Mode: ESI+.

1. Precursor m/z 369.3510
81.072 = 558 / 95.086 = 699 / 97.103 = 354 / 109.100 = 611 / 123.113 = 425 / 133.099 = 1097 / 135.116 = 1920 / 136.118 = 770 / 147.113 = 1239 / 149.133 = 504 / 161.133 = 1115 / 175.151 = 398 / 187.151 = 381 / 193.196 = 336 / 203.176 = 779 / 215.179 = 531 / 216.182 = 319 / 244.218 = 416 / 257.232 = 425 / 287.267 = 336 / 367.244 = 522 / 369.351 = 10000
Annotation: The ion is C27H45+. Elutes at 11.6 min.

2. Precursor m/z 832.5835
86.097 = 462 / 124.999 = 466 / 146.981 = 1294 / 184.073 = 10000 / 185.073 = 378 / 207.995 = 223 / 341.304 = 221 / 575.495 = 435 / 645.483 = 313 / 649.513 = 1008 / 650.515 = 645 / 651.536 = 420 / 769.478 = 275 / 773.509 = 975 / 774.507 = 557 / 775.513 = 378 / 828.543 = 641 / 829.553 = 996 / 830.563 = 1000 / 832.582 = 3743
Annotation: Best ion formula, uncertain: C46H84NNaO8P+. Likely class: Glycerophospholipids. Elutes at 11.2 min.
Peak assignments: 146.981 C2H5NaO4P+; 773.509 C43H75NaO8P+ (C3H9N lost); 832.582 precursor

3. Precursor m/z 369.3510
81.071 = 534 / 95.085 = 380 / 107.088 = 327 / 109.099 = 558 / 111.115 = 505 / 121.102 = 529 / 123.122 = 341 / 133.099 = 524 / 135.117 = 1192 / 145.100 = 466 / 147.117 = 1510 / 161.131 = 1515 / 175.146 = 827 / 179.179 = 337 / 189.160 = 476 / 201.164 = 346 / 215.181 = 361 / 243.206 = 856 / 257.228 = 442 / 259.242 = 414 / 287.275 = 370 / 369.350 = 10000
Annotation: The ion is C27H45+. This scan alone may not settle the call. Elutes at 11.6 min.

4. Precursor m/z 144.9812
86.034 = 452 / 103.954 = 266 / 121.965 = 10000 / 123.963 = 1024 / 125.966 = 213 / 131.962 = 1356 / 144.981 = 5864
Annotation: Reads as inorganic or metal-containing ion. Elutes at 11.4 min.

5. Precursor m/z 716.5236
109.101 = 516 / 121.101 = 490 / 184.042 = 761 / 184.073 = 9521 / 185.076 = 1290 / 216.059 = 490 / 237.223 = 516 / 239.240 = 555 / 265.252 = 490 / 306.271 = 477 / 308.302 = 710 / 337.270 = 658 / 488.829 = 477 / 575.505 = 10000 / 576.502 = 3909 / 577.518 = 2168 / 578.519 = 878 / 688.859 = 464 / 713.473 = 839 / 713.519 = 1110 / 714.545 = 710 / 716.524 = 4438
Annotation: The ion is C39H75NO8P+. This scan alone may not settle the call. Elutes at 11.6 min.
Peak assignments: 109.101 C8H13+; 121.101 C9H13+; 184.073 C5H15NO4P+; 265.252 C18H33O+; 577.518 C37H69O4+ (C2H6NO4P lost); 716.524 precursor

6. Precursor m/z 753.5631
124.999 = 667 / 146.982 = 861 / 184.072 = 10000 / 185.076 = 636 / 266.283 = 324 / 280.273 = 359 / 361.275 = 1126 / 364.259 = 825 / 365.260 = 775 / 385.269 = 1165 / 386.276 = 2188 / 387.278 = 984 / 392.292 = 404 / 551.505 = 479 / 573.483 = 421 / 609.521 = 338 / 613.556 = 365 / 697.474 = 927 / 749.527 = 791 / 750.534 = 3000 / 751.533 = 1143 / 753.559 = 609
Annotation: Best ion formula, uncertain: C43H79NO7P+. What was isolated is the M+1 isotope of that ion. Elutes at 11.5 min.

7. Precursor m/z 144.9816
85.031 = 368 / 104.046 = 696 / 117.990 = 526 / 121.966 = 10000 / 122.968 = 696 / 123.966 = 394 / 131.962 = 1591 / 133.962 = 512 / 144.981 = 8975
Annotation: Reads as inorganic or metal-containing ion. Elutes at 11.7 min.

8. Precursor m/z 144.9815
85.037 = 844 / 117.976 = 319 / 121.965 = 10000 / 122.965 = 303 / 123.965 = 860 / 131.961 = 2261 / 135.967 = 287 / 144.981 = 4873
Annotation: Reads as inorganic or metal-containing ion. Elutes at 11.5 min.

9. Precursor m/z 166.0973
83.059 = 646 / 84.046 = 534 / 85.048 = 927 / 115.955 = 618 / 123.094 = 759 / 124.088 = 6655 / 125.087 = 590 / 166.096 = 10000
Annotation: The ion is C8H12N3O+. This scan alone may not settle the call. Elutes at 11.7 min.

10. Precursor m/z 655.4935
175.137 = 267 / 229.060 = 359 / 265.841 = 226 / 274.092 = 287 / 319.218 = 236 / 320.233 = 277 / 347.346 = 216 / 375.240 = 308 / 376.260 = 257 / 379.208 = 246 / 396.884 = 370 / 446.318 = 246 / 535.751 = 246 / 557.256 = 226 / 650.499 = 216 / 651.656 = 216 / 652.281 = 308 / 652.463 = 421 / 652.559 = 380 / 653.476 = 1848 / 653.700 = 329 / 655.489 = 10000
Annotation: Best ion formula, uncertain: C41H67O6+. Elutes at 11.0 min.

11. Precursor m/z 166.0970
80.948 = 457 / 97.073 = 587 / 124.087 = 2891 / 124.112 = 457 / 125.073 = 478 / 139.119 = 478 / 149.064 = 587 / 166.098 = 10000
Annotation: Ion C8H12N3O+, likely [M+H]+ of C8H11N3O; structure open. Elutes at 11.7 min.

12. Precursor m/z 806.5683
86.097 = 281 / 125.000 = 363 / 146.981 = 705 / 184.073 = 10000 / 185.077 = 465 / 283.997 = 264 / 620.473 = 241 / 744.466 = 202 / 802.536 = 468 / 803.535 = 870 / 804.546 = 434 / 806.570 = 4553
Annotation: Ion C46H81NO8P+, likely [M+H]+ of C46H80NO8P; structure open. This scan alone may not settle the call. Elutes at 11.0 min.
Peak assignments: 184.073 C5H15NO4P+; 806.570 precursor

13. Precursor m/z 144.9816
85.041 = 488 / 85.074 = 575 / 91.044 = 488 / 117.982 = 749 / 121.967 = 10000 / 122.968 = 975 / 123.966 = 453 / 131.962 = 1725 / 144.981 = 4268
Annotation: Reads as inorganic or metal-containing ion. Elutes at 11.3 min.

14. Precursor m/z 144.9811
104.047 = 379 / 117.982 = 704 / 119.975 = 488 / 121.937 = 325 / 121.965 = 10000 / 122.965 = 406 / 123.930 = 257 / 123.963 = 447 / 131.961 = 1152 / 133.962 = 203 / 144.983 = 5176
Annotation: Reads as inorganic or metal-containing ion. Elutes at 11.5 min.

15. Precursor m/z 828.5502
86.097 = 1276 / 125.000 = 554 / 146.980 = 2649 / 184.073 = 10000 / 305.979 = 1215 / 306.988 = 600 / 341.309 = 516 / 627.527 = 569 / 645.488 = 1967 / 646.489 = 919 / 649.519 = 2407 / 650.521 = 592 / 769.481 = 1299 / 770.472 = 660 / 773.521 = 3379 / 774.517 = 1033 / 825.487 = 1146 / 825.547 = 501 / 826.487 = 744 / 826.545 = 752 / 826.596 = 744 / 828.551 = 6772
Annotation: Likely the lipid PC 40:9 (C48H78NO8P, [M+H]+). Elutes at 11.3 min.
Peak assignments: 86.097 C5H12N+; 125.000 C2H6O4P+; 184.073 C5H15NO4P+; 769.481 C45H70O8P+ (C3H9N lost); 770.472 C44H69NO8P+ (C4H10 lost); 774.517 C48H73NO5P+ (3 H2O lost); 828.551 precursor

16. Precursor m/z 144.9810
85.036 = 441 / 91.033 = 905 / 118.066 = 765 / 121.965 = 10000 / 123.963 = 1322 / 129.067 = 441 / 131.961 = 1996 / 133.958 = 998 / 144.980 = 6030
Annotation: Reads as inorganic or metal-containing ion. Elutes at 11.0 min.

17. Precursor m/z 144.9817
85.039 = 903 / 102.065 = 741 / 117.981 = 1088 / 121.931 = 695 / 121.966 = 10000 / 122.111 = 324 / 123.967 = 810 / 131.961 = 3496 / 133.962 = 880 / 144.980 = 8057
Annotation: Reads as inorganic or metal-containing ion. Elutes at 11.5 min.

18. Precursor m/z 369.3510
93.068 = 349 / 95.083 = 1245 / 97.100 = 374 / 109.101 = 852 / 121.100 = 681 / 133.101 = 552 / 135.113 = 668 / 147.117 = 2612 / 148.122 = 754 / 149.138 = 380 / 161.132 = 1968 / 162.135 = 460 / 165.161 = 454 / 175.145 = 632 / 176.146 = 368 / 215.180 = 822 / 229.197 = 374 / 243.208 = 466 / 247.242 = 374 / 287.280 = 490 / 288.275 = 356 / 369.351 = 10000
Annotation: The ion is C27H45+. Elutes at 11.6 min.

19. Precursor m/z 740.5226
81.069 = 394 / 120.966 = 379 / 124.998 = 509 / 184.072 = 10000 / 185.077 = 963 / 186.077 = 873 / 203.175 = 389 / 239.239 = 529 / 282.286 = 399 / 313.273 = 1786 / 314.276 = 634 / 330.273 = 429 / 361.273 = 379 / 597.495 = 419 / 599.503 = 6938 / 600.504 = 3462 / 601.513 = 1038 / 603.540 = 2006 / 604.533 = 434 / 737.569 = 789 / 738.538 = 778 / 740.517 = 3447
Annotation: The ion is C41H75NO8P+. Likely class: Glycerophospholipids. This scan alone may not settle the call. Elutes at 11.3 min.
Peak assignments: 184.072 C5H15NO4P+; 313.273 C19H37O3+; 599.503 C39H67O4+ (C2H8NO4P lost); 740.517 precursor

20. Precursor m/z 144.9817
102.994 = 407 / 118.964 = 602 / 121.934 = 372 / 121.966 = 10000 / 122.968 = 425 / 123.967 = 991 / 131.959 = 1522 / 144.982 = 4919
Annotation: Reads as inorganic or metal-containing ion. Elutes at 11.3 min.

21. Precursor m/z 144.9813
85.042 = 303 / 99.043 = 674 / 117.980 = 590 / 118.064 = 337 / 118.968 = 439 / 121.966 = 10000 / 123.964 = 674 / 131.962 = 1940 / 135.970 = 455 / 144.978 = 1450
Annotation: Reads as inorganic or metal-containing ion. Elutes at 11.6 min.

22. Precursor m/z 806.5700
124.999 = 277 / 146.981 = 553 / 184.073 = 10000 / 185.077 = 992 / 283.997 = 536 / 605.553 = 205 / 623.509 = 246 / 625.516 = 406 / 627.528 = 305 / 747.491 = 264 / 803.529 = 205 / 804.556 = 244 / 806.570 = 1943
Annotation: Ion C46H81NO8P+, likely [M+H]+ of C46H80NO8P; structure open. Likely class: Glycerophospholipids. Elutes at 10.9 min.
Peak assignments: 184.073 C5H15NO4P+; 806.570 precursor

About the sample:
Organism or sample type: Mus musculus
Acquired on: maXis
Project: CalTech murine model autism study
Accession: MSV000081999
